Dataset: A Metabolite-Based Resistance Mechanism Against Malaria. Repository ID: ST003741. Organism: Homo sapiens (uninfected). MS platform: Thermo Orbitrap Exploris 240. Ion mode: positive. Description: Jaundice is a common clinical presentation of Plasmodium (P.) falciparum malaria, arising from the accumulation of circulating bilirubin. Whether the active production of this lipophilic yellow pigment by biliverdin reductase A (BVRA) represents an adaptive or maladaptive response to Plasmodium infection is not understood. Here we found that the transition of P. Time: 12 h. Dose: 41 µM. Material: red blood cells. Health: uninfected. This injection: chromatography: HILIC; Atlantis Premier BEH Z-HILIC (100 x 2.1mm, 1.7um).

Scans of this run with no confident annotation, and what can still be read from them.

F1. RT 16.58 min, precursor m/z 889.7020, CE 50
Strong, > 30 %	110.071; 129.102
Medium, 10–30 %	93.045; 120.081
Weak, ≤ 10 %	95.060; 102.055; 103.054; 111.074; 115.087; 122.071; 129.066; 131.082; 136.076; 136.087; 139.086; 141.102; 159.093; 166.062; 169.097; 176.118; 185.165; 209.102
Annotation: Low-mass fragments fit 169.097 C8H13N2O2+, 141.102 C7H13N2O+, 136.076 C8H10NO+, 129.102 C6H13N2O+, 120.081 C8H10N+, 110.071 C5H8N3+, 95.060 C5H7N2+, 93.045 C5H5N2+. Commonly read as 120.081 (phenylalanine immonium), 110.071 (histidine immonium), though other structures fit. The spectrum may be mixed.

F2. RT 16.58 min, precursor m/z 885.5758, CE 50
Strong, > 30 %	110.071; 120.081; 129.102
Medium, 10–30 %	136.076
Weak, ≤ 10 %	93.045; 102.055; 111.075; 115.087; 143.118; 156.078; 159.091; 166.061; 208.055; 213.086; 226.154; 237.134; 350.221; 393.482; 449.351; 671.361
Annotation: Low-mass fragments fit 166.061 C7H8N3O2+, 159.091 C10H11N2+, 136.076 C8H10NO+, 129.102 C6H13N2O+, 120.081 C8H10N+, 115.087 C5H11N2O+, 110.071 C5H8N3+, 93.045 C5H5N2+. Commonly read as 136.076 (tyrosine immonium), 120.081 (phenylalanine immonium), 110.071 (histidine immonium), though other structures fit. The spectrum may be mixed.

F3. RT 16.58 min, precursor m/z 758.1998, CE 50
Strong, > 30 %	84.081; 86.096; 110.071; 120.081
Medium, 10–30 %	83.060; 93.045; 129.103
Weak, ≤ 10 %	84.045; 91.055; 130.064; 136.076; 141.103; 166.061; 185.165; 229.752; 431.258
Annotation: Low-mass fragments fit 120.081 C8H10N+, 110.071 C5H8N3+, 93.045 C5H5N2+, 86.096 C5H12N+, 84.081 C5H10N+, 84.045 C4H6NO+, 83.060 C4H7N2+. Commonly read as 120.081 (phenylalanine immonium), 110.071 (histidine immonium), 86.096 (leucine or isoleucine immonium), though other structures fit. The spectrum may be mixed.

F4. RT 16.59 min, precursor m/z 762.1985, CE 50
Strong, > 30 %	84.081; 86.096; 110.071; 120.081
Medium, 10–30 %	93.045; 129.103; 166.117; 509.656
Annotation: Low-mass fragments fit 129.103 C6H13N2O+, 120.081 C8H10N+, 110.071 C5H8N3+, 93.045 C5H5N2+, 86.096 C5H12N+, 84.081 C5H10N+. Commonly read as 120.081 (phenylalanine immonium), 110.071 (histidine immonium), 86.096 (leucine or isoleucine immonium), though other structures fit. The spectrum may be mixed.

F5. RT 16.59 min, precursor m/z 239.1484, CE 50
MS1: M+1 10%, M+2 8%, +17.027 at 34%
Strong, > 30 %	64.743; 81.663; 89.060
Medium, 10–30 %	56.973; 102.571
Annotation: Ion formula C10H23O6+; adduct and structure open. This scan alone may not settle the call. Much of the strong signal is not assigned to this ion.

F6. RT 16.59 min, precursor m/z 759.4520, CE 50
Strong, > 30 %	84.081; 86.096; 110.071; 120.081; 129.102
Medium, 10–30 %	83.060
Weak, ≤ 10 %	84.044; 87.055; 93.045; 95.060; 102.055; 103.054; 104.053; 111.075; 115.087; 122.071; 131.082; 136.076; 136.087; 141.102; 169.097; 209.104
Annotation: Low-mass fragments fit 169.097 C8H13N2O2+, 141.102 C7H13N2O+, 136.076 C8H10NO+, 129.102 C6H13N2O+, 120.081 C8H10N+, 110.071 C5H8N3+, 103.054 C8H7+, 93.045 C5H5N2+, 86.096 C5H12N+, 84.081 C5H10N+, 84.044 C4H6NO+, 83.060 C4H7N2+. Commonly read as 120.081 (phenylalanine immonium), 110.071 (histidine immonium), 86.096 (leucine or isoleucine immonium), though other structures fit. The spectrum may be mixed.

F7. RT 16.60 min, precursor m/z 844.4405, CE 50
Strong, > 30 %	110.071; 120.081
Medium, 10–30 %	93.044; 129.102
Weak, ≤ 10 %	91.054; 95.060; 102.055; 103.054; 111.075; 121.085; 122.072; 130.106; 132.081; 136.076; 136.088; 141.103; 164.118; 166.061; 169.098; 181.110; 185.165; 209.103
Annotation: Low-mass fragments fit 141.103 C7H13N2O+, 136.076 C8H10NO+, 129.102 C6H13N2O+, 120.081 C8H10N+, 110.071 C5H8N3+, 95.060 C5H7N2+, 93.044 C5H5N2+. Commonly read as 120.081 (phenylalanine immonium), 110.071 (histidine immonium), though other structures fit. The spectrum may be mixed.

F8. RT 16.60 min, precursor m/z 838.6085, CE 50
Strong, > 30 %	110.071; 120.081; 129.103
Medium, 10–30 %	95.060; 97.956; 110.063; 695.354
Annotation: Low-mass fragments fit 120.081 C8H10N+, 110.071 C5H8N3+. Commonly read as 120.081 (phenylalanine immonium), 110.071 (histidine immonium), though other structures fit. The spectrum may be mixed.

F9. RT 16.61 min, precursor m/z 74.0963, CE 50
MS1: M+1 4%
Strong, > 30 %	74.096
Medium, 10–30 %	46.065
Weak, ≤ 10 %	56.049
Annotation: Ion formula C4H12N+; adduct and structure open. Confidence 1.00.
Fragment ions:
  74.096 precursor
  46.065 C2H8N+

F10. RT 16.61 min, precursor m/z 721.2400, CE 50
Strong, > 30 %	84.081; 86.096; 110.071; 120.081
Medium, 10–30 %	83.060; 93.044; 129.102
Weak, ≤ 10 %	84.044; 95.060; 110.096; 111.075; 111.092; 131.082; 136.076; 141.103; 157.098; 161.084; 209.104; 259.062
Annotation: Low-mass fragments fit 136.076 C8H10NO+, 129.102 C6H13N2O+, 120.081 C8H10N+, 110.096 C7H12N+, 110.071 C5H8N3+, 95.060 C5H7N2+, 93.044 C5H5N2+, 86.096 C5H12N+, 84.081 C5H10N+, 84.044 C4H6NO+, 83.060 C4H7N2+. Commonly read as 120.081 (phenylalanine immonium), 110.071 (histidine immonium), 86.096 (leucine or isoleucine immonium), though other structures fit. Candidate ion formulas, none certain: C28H41N4O18+ (84% of fragment height). The spectrum may be mixed.

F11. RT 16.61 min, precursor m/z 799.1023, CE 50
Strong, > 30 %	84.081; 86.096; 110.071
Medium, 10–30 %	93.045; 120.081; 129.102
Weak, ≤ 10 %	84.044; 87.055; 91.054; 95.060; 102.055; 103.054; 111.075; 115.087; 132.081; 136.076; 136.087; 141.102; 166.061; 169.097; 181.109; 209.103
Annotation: Low-mass fragments fit 141.102 C7H13N2O+, 136.076 C8H10NO+, 129.102 C6H13N2O+, 120.081 C8H10N+, 115.087 C5H11N2O+, 110.071 C5H8N3+, 103.054 C8H7+, 93.045 C5H5N2+, 86.096 C5H12N+, 84.081 C5H10N+, 84.044 C4H6NO+. Commonly read as 120.081 (phenylalanine immonium), 110.071 (histidine immonium), 86.096 (leucine or isoleucine immonium), though other structures fit. The spectrum may be mixed.

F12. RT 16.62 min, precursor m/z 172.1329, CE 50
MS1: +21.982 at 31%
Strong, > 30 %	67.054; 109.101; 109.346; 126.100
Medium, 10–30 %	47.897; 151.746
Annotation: Ion formula C9H18NO2+; adduct and structure open. Class: Carboxylic acids and derivatives. Confidence 1.00.
Fragment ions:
  109.101 C8H13+
  67.054 C5H7+

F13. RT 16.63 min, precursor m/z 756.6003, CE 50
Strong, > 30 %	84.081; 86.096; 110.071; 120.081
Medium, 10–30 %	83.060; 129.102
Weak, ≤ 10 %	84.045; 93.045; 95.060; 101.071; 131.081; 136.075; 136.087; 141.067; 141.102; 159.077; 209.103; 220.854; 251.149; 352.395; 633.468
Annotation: Low-mass fragments fit 159.077 C6H11N2O3+, 141.102 C7H13N2O+, 136.087 C7H10N3+, 136.075 C8H10NO+, 131.081 C5H11N2O2+, 129.102 C6H13N2O+, 120.081 C8H10N+, 110.071 C5H8N3+, 95.060 C5H7N2+, 93.045 C5H5N2+, 86.096 C5H12N+, 84.081 C5H10N+, 84.045 C4H6NO+, 83.060 C4H7N2+. Commonly read as 120.081 (phenylalanine immonium), 110.071 (histidine immonium), 86.096 (leucine or isoleucine immonium), though other structures fit. The spectrum may be mixed.

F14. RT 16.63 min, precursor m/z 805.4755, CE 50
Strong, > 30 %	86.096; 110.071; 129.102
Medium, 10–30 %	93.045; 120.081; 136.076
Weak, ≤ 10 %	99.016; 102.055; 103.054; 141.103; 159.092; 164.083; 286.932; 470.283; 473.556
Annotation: Low-mass fragments fit 159.092 C10H11N2+, 141.103 C7H13N2O+, 136.076 C8H10NO+, 129.102 C6H13N2O+, 120.081 C8H10N+, 110.071 C5H8N3+, 103.054 C8H7+, 102.055 C4H8NO2+, 93.045 C5H5N2+, 86.096 C5H12N+. Commonly read as 120.081 (phenylalanine immonium), 110.071 (histidine immonium), 86.096 (leucine or isoleucine immonium), though other structures fit. The spectrum may be mixed.

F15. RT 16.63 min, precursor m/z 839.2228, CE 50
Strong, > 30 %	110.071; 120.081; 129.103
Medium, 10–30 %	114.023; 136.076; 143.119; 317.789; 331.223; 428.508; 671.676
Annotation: Low-mass fragments fit 120.081 C8H10N+, 110.071 C5H8N3+. Commonly read as 120.081 (phenylalanine immonium), 110.071 (histidine immonium), though other structures fit. The spectrum may be mixed.

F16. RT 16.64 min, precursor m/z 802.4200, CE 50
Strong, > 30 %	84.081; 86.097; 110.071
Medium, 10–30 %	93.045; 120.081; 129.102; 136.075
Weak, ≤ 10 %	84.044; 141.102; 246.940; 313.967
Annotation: Low-mass fragments fit 141.102 C7H13N2O+, 136.075 C8H10NO+, 129.102 C6H13N2O+, 120.081 C8H10N+, 110.071 C5H8N3+, 93.045 C5H5N2+, 86.097 C5H12N+, 84.081 C5H10N+, 84.044 C4H6NO+. Commonly read as 120.081 (phenylalanine immonium), 110.071 (histidine immonium), 86.097 (leucine or isoleucine immonium), though other structures fit. The spectrum may be mixed.

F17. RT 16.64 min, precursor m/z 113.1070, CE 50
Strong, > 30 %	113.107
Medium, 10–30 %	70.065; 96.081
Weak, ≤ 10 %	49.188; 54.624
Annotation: Ion formula C6H13N2+; adduct and structure open. Confidence 1.00.
Fragment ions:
  113.107 precursor
  96.081 C6H10N+
  70.065 C4H8N+
Chance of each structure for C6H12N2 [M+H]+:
  2,4,5-trimethyl-2,3-dihydro-1H-imidazole, CC1=C(C)NC(C)N1: 6%
  5,6-dimethyl-1,2,3,6-tetrahydropyrazine, CC1=NCCNC1C: 6%
  1,2,3,6,7,8-hexahydro-1,4-diazocine, C1=NCCNCCC1: 6%
  1-[(2R)-pyrrolidin-2-yl]ethanimine, CC(=N)C1CCCN1: 3%
  not listed: 79%

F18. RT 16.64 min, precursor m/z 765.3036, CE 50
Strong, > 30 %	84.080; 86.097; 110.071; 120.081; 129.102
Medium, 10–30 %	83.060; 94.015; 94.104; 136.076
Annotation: Low-mass fragments fit 129.102 C6H13N2O+, 110.071 C5H8N3+, 86.097 C5H12N+, 84.080 C5H10N+, 83.060 C4H7N2+. Commonly read as 110.071 (histidine immonium), 86.097 (leucine or isoleucine immonium), 84.080 (lysine or pipecolate immonium), though other structures fit.

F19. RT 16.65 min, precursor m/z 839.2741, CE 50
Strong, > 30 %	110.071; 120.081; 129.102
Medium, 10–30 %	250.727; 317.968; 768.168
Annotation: Low-mass fragments fit 129.102 C6H13N2O+, 120.081 C8H10N+, 110.071 C5H8N3+. Commonly read as 120.081 (phenylalanine immonium), 110.071 (histidine immonium), though other structures fit. The spectrum may be mixed.

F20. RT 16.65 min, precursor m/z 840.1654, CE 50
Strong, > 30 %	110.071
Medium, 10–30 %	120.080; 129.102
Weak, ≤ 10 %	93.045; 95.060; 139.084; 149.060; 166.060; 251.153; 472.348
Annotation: Low-mass fragments fit 129.102 C6H13N2O+, 120.080 C8H10N+, 110.071 C5H8N3+, 95.060 C5H7N2+, 93.045 C5H5N2+. Commonly read as 120.080 (phenylalanine immonium), 110.071 (histidine immonium), though other structures fit. The spectrum may be mixed.

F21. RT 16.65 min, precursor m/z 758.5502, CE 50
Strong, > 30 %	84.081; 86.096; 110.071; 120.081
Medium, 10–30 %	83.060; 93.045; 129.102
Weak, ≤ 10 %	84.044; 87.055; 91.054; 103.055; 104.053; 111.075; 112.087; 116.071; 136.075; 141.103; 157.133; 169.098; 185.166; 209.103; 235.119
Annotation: Low-mass fragments fit 141.103 C7H13N2O+, 129.102 C6H13N2O+, 120.081 C8H10N+, 110.071 C5H8N3+, 93.045 C5H5N2+, 86.096 C5H12N+, 84.081 C5H10N+, 83.060 C4H7N2+. Commonly read as 120.081 (phenylalanine immonium), 110.071 (histidine immonium), 86.096 (leucine or isoleucine immonium), though other structures fit. The spectrum may be mixed.

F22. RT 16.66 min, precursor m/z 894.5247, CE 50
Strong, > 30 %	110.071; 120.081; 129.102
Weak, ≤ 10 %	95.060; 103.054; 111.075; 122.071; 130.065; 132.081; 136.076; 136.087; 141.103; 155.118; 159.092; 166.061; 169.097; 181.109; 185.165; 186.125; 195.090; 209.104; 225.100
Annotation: Low-mass fragments fit 136.076 C8H10NO+, 129.102 C6H13N2O+, 120.081 C8H10N+, 110.071 C5H8N3+. Commonly read as 120.081 (phenylalanine immonium), 110.071 (histidine immonium), though other structures fit. The spectrum may be mixed.
